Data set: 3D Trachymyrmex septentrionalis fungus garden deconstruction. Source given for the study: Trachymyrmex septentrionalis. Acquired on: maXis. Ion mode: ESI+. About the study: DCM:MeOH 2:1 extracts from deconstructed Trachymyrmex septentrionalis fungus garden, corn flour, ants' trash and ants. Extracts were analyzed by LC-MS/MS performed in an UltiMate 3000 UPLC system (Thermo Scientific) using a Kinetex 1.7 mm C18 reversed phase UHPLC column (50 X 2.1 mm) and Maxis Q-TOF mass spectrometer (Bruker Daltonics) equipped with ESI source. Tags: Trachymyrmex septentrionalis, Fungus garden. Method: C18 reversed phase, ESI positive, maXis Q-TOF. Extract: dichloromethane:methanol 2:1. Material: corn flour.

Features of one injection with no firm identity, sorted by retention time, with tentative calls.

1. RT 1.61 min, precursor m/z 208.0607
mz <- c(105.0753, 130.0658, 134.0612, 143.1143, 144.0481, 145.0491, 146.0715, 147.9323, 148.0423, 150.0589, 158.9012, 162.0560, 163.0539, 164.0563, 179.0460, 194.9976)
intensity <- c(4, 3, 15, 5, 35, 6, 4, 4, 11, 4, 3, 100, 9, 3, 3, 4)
Tentative composition C10H10NO4+. This spectrum alone may not be enough to confirm it.
Peaks:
- 162.0560: C9H8NO2+ (loss of CH2O2)
- 134.0612: C8H8NO+ (loss of C2H2O3)
Chance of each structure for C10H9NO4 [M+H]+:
- 2-(7-hydroxy-2-oxo-1,3-dihydroindol-3-yl)acetic acid, O=C(O)CC1C(=O)Nc2c(O)cccc21 (0.09)
- 2-(6-hydroxy-2-oxo-1,3-dihydroindol-3-yl)acetic acid, O=C(O)CC1C(=O)Nc2cc(O)ccc21 (0.03)
- none of these (0.88)

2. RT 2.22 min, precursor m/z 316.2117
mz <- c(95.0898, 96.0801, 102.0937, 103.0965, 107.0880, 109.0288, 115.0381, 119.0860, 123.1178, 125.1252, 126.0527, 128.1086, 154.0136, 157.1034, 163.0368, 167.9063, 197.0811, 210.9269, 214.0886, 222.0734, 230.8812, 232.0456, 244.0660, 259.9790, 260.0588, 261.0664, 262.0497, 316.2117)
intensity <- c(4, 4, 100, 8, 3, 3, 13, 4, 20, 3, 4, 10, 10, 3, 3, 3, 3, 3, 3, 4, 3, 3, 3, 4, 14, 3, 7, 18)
Composition C16H30NO5+; not identified further. A better scan would help confirm this. Much of the strong signal is not assigned to this ion.

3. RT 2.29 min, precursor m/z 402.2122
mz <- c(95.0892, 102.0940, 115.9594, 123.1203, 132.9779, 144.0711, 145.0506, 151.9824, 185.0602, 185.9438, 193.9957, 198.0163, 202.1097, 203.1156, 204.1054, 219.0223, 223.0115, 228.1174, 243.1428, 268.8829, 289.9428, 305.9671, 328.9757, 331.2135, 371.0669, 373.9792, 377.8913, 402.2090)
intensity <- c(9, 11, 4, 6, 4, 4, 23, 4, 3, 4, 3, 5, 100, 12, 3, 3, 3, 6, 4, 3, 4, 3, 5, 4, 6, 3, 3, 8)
Composition C19H32NO8+; not identified further. A better scan would help confirm this. Much of the strong signal is not assigned to this ion.
